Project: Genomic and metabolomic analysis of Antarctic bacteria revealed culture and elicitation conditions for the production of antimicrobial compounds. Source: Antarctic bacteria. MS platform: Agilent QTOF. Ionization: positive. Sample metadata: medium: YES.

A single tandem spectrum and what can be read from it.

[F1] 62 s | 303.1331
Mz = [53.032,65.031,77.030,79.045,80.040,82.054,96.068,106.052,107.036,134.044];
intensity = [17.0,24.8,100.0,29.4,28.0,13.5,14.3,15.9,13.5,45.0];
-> Best ion formula, uncertain: C16H19N2O4+. Another ion of the same compound would help confirm this. Some main peaks are unassigned, so the spectrum may be mixed.
